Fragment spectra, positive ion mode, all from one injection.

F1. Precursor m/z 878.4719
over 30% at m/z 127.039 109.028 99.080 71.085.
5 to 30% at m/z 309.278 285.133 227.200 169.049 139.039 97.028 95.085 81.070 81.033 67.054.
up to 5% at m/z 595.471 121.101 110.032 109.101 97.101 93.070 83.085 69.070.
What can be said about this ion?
Ion C42H72NO18+, likely [M+NH4]+ of C42H68O18; structure open. tR 10.8 min.
Fragment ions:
  m/z 595.471 C39H63O4+
  m/z 309.278 C20H37O2+
  m/z 285.133 C14H21O6+
  m/z 227.200 C14H27O2+
  m/z 169.049 C8H9O4+
  m/z 139.039 C7H7O3+
  m/z 127.039 C6H7O3+
  m/z 109.101 C8H13+
  m/z 109.028 C6H5O2+
  m/z 99.080 C6H11O+
  m/z 97.028 C5H5O2+
  m/z 95.085 C7H11+
  m/z 83.085 C6H11+
  m/z 81.070 C6H9+
  m/z 81.033 C5H5O+
  m/z 71.085 C5H11+
  m/z 69.070 C5H9+
  m/z 67.054 C5H7+

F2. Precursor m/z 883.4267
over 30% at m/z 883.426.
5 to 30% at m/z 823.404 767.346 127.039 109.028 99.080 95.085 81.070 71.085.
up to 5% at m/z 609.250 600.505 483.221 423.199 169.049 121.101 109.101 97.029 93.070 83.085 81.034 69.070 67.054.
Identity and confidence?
Ion C42H68NaO18+, likely [M+Na]+ of C42H68O18; structure open. tR 10.9 min.
Fragment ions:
  m/z 883.426 C42H68NaO18+ precursor
  m/z 823.404 C40H64NaO16+ (loss of C2H4O2)
  m/z 767.346 C36H56NaO16+ (loss of C6H12O2)
  m/z 609.250 C28H42NaO13+
  m/z 423.199 C20H32NaO8+
  m/z 169.049 C8H9O4+
  m/z 127.039 C6H7O3+
  m/z 121.101 C9H13+
  m/z 109.101 C8H13+
  m/z 109.028 C6H5O2+
  m/z 99.080 C6H11O+
  m/z 97.029 C5H5O2+
  m/z 95.085 C7H11+
  m/z 93.070 C7H9+
  m/z 83.085 C6H11+
  m/z 81.070 C6H9+
  m/z 81.034 C5H5O+
  m/z 71.085 C5H11+
  m/z 69.070 C5H9+
  m/z 67.054 C5H7+

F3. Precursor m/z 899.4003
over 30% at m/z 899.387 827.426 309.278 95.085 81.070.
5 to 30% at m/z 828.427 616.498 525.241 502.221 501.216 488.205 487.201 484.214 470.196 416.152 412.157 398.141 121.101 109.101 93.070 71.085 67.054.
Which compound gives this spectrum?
Ion C42H68KO18+, likely [M+K]+ of C42H68O18; structure open. This ion alone may not settle the call. tR 10.9 min.
Fragment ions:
  m/z 501.216 C20H37O14+
  m/z 309.278 C20H37O2+
  m/z 121.101 C9H13+
  m/z 109.101 C8H13+
  m/z 95.085 C7H11+
  m/z 93.070 C7H9+
  m/z 81.070 C6H9+
  m/z 71.085 C5H11+
  m/z 67.054 C5H7+

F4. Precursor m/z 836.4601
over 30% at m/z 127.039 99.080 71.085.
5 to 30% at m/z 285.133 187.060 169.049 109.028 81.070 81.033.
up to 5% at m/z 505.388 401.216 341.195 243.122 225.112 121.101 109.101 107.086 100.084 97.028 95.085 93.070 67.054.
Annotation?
Small ions: 127.039 C6H7O3+, 109.028 C6H5O2+, 99.080 C6H11O+, 81.070 C6H9+, 81.033 C5H5O+, 71.085 C5H11+. No confident formula. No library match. tR 11.0 min.

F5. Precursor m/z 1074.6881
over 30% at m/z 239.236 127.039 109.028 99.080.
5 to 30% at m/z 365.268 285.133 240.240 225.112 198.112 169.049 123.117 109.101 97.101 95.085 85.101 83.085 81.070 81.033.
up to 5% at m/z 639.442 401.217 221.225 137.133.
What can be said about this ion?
Small ions: 169.049 C8H9O4+, 127.039 C6H7O3+, 123.117 C9H15+, 109.101 C8H13+, 109.028 C6H5O2+, 99.080 C6H11O+, 97.101 C7H13+, 95.085 C7H11+, 85.101 C6H13+, 83.085 C6H11+, 81.070 C6H9+, 81.033 C5H5O+. No confident formula. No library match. tR 11.1 min.

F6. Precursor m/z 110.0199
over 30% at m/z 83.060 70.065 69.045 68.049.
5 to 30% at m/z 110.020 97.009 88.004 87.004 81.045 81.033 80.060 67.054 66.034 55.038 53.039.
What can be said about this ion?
No confident formula. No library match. tR 11.2 min.

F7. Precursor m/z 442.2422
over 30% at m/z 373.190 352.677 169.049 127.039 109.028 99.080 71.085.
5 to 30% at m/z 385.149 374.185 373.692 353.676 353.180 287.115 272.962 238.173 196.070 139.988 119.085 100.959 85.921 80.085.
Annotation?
Small ions: 127.039 C6H7O3+, 119.085 C9H11+, 109.028 C6H5O2+, 99.080 C6H11O+, 71.085 C5H11+. No confident formula. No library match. tR 11.3 min.

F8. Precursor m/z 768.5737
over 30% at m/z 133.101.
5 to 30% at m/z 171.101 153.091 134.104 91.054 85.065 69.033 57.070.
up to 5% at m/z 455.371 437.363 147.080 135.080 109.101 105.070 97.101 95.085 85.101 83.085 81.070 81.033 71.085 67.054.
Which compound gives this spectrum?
Ion C47H78NO7+, likely [M+NH4]+ of C47H74O7; structure open. tR 11.5 min.
Fragment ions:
  m/z 171.101 C9H15O3+
  m/z 153.091 C9H13O2+
  m/z 133.101 C10H13+
  m/z 91.054 C7H7+
  m/z 85.065 C5H9O+
  m/z 69.033 C4H5O+
  m/z 57.070 C4H9+
Ranked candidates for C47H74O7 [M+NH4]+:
  0.08 CCCCCCCCCCCCCCCCCC(=O)OCC(O)C1OC(c2ccc(CCC)cc2)OC2C(CCC)OC(c3ccc(CCC)cc3)OC12 (in silico)
  0.05 CCCCCCCCCCCCCCCCCC(=O)OC(CO)C1OC(c2ccc(CCC)cc2)OC2C(CCC)OC(c3ccc(CCC)cc3)OC12 (in silico)
  0.87 something else

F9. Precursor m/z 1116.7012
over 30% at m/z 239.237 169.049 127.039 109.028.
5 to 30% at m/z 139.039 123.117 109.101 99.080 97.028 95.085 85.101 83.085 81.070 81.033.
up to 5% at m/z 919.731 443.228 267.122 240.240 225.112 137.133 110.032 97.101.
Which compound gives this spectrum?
Small ions: 169.049 C8H9O4+, 139.039 C7H7O3+, 127.039 C6H7O3+, 123.117 C9H15+, 109.101 C8H13+, 109.028 C6H5O2+, 99.080 C6H11O+, 97.028 C5H5O2+, 95.085 C7H11+, 85.101 C6H13+, 83.085 C6H11+, 81.070 C6H9+, 81.033 C5H5O+. No confident formula. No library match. tR 11.5 min.

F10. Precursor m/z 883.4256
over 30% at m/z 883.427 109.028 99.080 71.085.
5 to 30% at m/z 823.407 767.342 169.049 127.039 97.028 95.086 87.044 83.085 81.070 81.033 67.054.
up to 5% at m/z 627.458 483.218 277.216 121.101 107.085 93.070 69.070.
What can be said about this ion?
Ion C42H68NaO18+, likely [M+Na]+ of C42H68O18; structure open. tR 11.5 min.
Fragment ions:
  m/z 883.427 C42H68NaO18+ precursor
  m/z 823.407 C40H64NaO16+ (loss of C2H4O2)
  m/z 627.458 C37H64NaO6+
  m/z 483.218 C22H36NaO10+
  m/z 277.216 C18H29O2+
  m/z 169.049 C8H9O4+
  m/z 127.039 C6H7O3+
  m/z 121.101 C9H13+
  m/z 109.028 C6H5O2+
  m/z 107.085 C8H11+
  m/z 99.080 C6H11O+
  m/z 97.028 C5H5O2+
  m/z 95.086 C7H11+
  m/z 93.070 C7H9+
  m/z 87.044 C4H7O2+
  m/z 83.085 C6H11+
  m/z 81.070 C6H9+
  m/z 81.033 C5H5O+
  m/z 71.085 C5H11+
  m/z 69.070 C5H9+
  m/z 67.054 C5H7+

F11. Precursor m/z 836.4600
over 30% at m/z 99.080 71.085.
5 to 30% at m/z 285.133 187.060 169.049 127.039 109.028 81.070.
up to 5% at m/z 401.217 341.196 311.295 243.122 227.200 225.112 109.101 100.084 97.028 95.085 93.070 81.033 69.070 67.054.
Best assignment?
Small ions: 169.049 C8H9O4+, 127.039 C6H7O3+, 109.028 C6H5O2+, 99.080 C6H11O+, 81.070 C6H9+, 71.085 C5H11+. No confident formula. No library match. tR 11.6 min.

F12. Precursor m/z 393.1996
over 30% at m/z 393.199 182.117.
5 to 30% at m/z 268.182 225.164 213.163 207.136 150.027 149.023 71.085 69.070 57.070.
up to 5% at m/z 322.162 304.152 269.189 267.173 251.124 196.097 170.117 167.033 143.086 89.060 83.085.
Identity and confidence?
Small ions: 143.086 C11H11+, 71.085 C5H11+, 69.070 C5H9+, 57.070 C4H9+. No confident formula. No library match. tR 11.6 min.

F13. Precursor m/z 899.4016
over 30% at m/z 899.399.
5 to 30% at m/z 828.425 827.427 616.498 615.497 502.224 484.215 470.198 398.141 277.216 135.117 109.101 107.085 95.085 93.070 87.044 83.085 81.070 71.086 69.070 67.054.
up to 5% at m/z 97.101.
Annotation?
Ion C42H68KO18+, likely [M+K]+ of C42H68O18; structure open. This ion alone may not settle the call. tR 11.7 min.
Fragment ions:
  m/z 899.399 C42H68KO18+ precursor
  m/z 277.216 C18H29O2+
  m/z 135.117 C10H15+
  m/z 109.101 C8H13+
  m/z 107.085 C8H11+
  m/z 97.101 C7H13+
  m/z 95.085 C7H11+
  m/z 93.070 C7H9+
  m/z 87.044 C4H7O2+
  m/z 83.085 C6H11+
  m/z 81.070 C6H9+
  m/z 71.086 C5H11+
  m/z 69.070 C5H9+
  m/z 67.054 C5H7+

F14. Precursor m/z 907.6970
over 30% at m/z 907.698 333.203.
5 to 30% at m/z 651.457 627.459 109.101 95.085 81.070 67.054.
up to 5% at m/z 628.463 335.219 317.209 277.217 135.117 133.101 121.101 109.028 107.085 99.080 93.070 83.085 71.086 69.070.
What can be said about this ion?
Ion formula probably C55H96NaO8+. tR 11.7 min.
Fragment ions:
  m/z 907.698 C55H96NaO8+ precursor
  m/z 651.457 C39H64NaO6+
  m/z 335.219 C18H32NaO4+
  m/z 333.203 C18H30NaO4+
  m/z 317.209 C18H30NaO3+
  m/z 277.217 C18H29O2+
  m/z 135.117 C10H15+
  m/z 133.101 C10H13+
  m/z 121.101 C9H13+
  m/z 109.101 C8H13+
  m/z 109.028 C6H5O2+
  m/z 107.085 C8H11+
  m/z 99.080 C6H11O+
  m/z 95.085 C7H11+
  m/z 93.070 C7H9+
  m/z 83.085 C6H11+
  m/z 81.070 C6H9+
  m/z 71.086 C5H11+
  m/z 69.070 C5H9+
  m/z 67.054 C5H7+

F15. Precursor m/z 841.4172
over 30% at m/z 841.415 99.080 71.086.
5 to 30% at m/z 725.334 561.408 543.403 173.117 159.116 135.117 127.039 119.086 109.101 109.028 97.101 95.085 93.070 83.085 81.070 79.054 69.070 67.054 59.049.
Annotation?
Small ions: 173.117 C9H17O3+, 159.116 C12H15+, 135.117 C10H15+, 127.039 C6H7O3+, 119.086 C9H11+, 109.101 C8H13+, 109.028 C6H5O2+, 99.080 C6H11O+, 97.101 C7H13+, 95.085 C7H11+, 93.070 C7H9+, 83.085 C6H11+, 81.070 C6H9+, 79.054 C6H7+, 71.086 C5H11+, 69.070 C5H9+, 67.054 C5H7+, 59.049 C3H7O+. No confident formula. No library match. tR 11.8 min.

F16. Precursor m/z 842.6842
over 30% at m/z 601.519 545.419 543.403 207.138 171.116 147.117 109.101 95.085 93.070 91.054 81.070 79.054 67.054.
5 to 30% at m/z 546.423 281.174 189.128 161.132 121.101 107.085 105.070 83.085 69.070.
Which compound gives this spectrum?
Ion C52H92NO7+, likely [M+NH4]+ of C52H88O7; structure open. tR 11.9 min.
Fragment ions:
  m/z 601.519 C39H69O4+
  m/z 545.419 C34H57O5+
  m/z 543.403 C34H55O5+
  m/z 281.174 C16H25O4+
  m/z 207.138 C13H19O2+
  m/z 171.116 C13H15+
  m/z 161.132 C12H17+
  m/z 147.117 C11H15+
  m/z 121.101 C9H13+
  m/z 109.101 C8H13+
  m/z 107.085 C8H11+
  m/z 105.070 C8H9+
  m/z 95.085 C7H11+
  m/z 93.070 C7H9+
  m/z 91.054 C7H7+
  m/z 83.085 C6H11+
  m/z 81.070 C6H9+
  m/z 79.054 C6H7+
  m/z 69.070 C5H9+
  m/z 67.054 C5H7+

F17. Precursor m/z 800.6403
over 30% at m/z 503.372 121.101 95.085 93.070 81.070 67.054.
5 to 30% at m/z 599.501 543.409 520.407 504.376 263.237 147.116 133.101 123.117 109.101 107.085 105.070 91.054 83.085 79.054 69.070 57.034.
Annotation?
Small ions: 147.116 C11H15+, 133.101 C10H13+, 123.117 C9H15+, 121.101 C9H13+, 109.101 C8H13+, 107.085 C8H11+, 105.070 C8H9+, 95.085 C7H11+, 93.070 C7H9+, 91.054 C7H7+, 83.085 C6H11+, 81.070 C6H9+, 79.054 C6H7+, 69.070 C5H9+, 67.054 C5H7+, 57.034 C3H5O+. No confident formula. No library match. tR 11.9 min.

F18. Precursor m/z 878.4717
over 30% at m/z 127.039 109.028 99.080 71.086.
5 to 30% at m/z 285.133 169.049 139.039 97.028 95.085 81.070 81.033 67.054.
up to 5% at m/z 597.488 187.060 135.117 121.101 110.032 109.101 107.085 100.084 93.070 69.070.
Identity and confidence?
Ion C42H72NO18+, likely [M+NH4]+ of C42H68O18; structure open. tR 12.0 min.
Fragment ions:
  m/z 285.133 C14H21O6+
  m/z 169.049 C8H9O4+
  m/z 139.039 C7H7O3+
  m/z 127.039 C6H7O3+
  m/z 109.028 C6H5O2+
  m/z 99.080 C6H11O+
  m/z 97.028 C5H5O2+
  m/z 95.085 C7H11+
  m/z 81.070 C6H9+
  m/z 81.033 C5H5O+
  m/z 71.086 C5H11+
  m/z 67.054 C5H7+

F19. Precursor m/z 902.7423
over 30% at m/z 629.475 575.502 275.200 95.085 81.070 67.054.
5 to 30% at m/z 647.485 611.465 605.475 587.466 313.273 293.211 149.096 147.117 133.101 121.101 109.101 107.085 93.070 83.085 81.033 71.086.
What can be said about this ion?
Ion formula probably C53H101NNaO8+. This ion alone may not settle the call. tR 12.0 min.
Fragment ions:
  m/z 647.485 C37H68NaO7+
  m/z 629.475 C37H66NaO6+
  m/z 313.273 C19H37O3+
  m/z 293.211 C18H29O3+
  m/z 275.200 C18H27O2+
  m/z 149.096 C10H13O+
  m/z 147.117 C11H15+
  m/z 133.101 C10H13+
  m/z 121.101 C9H13+
  m/z 109.101 C8H13+
  m/z 107.085 C8H11+
  m/z 95.085 C7H11+
  m/z 93.070 C7H9+
  m/z 83.085 C6H11+
  m/z 81.070 C6H9+
  m/z 81.033 C5H5O+
  m/z 71.086 C5H11+
  m/z 67.054 C5H7+

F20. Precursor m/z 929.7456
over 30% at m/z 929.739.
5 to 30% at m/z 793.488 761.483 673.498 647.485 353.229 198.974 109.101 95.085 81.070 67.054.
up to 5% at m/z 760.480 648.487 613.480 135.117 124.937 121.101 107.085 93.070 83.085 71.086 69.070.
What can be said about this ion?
Ion formula probably C57H101O9+. This ion alone may not settle the call. tR 12.1 min.
Fragment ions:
  m/z 929.739 C57H101O9+ precursor
  m/z 613.480 C39H65O5+
  m/z 135.117 C10H15+
  m/z 121.101 C9H13+
  m/z 109.101 C8H13+
  m/z 107.085 C8H11+
  m/z 95.085 C7H11+
  m/z 93.070 C7H9+
  m/z 83.085 C6H11+
  m/z 81.070 C6H9+
  m/z 71.086 C5H11+
  m/z 69.070 C5H9+
  m/z 67.054 C5H7+

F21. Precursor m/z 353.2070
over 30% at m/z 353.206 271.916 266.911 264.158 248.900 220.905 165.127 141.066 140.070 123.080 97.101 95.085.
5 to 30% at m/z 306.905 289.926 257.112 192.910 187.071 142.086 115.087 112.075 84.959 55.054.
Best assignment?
Ion formula probably C18H29N2O5+. A better scan would help confirm this. tR 12.3 min.
Fragment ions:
  m/z 353.206 C18H29N2O5+ precursor
  m/z 264.158 C15H22NO3+ (loss of C3H7NO2)
  m/z 257.112 C11H17N2O5+ (loss of C7H12)
  m/z 187.071 C7H11N2O4+ (loss of C11H18O)
  m/z 165.127 C11H17O+ (loss of C7H12N2O4)
  m/z 142.086 C7H12NO2+
  m/z 141.066 C6H9N2O2+
  m/z 140.070 C7H10NO2+
  m/z 123.080 C8H11O+
  m/z 115.087 C5H11N2O+
  m/z 112.075 C6H10NO+
  m/z 97.101 C7H13+
  m/z 95.085 C7H11+
  m/z 55.054 C4H7+

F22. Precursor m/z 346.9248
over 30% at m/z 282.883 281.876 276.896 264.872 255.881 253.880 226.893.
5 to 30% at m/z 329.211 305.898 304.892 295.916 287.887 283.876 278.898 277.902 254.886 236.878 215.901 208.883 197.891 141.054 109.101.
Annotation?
Likely inorganic or metal-containing ion. tR 12.4 min.

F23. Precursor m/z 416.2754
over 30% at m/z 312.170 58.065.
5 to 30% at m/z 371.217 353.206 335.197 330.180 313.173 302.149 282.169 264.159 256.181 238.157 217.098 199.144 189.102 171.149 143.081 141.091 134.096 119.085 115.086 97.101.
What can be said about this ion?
Losses from the precursor: C2H7N to 371.217. Small ions: 171.149 C9H19N2O+, 143.081 C6H11N2O2+, 141.091 C8H13O2+, 134.096 C9H12N+, 119.085 C9H11+, 115.086 C5H11N2O+, 97.101 C7H13+, 58.065 C3H8N+. No confident formula. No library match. tR 12.5 min.

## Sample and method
Species: Alternaria
Acquired on: Q Exactive
Study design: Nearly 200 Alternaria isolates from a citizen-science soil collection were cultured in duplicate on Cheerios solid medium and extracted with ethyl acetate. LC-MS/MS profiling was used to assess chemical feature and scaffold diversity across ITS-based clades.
Time: 3 weeks
Extract: ethyl acetate
Method: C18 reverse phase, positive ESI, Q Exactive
Material: fungal culture extract
Title: Chemical and Genetic Fungal Diversity
Accession: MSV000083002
